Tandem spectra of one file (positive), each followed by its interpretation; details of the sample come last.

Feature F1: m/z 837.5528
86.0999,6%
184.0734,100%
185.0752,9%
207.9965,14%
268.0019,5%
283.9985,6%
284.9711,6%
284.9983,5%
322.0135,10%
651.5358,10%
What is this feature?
A weak lead: PS 40:6, C46H78NO10P, [M+H]+. The selected precursor is its M+1 isotope peak. Eluted at 567 s.

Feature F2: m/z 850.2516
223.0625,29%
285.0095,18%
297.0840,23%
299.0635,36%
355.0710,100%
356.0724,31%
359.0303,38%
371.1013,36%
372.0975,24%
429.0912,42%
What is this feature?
Likely siloxane background ion. Eluted at 645 s.

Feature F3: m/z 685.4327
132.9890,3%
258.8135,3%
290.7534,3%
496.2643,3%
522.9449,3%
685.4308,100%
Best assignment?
Composition C42H63NaO4P+; not identified further. Another ion of the same compound would help confirm this. Eluted at 705 s.

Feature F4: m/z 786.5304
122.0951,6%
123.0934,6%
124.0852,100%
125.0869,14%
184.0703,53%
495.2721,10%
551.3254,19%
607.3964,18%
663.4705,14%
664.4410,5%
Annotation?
Ion formula probably C42H77NO10P+. A better scan would help confirm this. Some main peaks are unassigned, so the spectrum may be mixed. Eluted at 707 s.

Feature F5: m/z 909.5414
185.0737,5%
282.9639,6%
283.0177,100% [C6H13NaO9P+]
284.0259,9%
286.9901,15%
305.9876,4%
627.5339,6%
628.5253,4%
649.5128,10%
909.5494,12% [C47H83NaO13P+ (precursor)]
Best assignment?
Ion C47H83NaO13P+, likely [M+Na]+ of C47H83O13P; structure open. Eluted at 791 s.

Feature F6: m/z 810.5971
146.9812,10%
184.0734,100% [C5H15NO4P+]
208.0006,14% [C5H7NO6P+]
604.5432,5% [C35H75NO4P+]
626.5132,7%
627.5175,5%
627.5535,5%
749.5090,9%
808.5832,5%
810.5875,7%
Which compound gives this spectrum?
Ion C46H85NO8P+, likely [M+H]+ of C46H84NO8P; structure open. A better scan would help confirm this. Eluted at 796 s.

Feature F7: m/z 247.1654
107.0586,18%
124.0861,100% [C6H10N3+]
125.0847,7%
148.0673,3%
148.0865,13% [C8H10N3+]
149.0888,6%
165.0489,4%
165.1095,7%
190.1048,4%
What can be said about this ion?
Ion formula probably C12H19N6+. A better scan would help confirm this. Eluted at 797 s.

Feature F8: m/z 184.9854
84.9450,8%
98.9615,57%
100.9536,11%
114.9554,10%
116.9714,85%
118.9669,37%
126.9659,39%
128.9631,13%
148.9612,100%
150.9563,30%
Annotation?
Likely inorganic or metal-containing ion. Eluted at 800 s.

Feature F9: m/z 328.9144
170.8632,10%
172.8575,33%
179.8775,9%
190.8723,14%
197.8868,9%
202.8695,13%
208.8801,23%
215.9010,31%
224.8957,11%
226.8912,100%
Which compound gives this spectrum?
Likely inorganic or metal-containing ion. Eluted at 824 s.

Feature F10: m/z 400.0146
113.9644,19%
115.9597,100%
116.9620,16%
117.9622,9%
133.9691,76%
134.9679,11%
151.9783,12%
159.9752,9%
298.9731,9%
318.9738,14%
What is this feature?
Likely inorganic or metal-containing ion. A better scan would help confirm this. Eluted at 829 s.

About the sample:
Instrument: maXis
Sample: run type: blank; method: C18 reverse phase, ESI positive, maXis Impact HD
Data set: Antibiotic Mice All Tissue
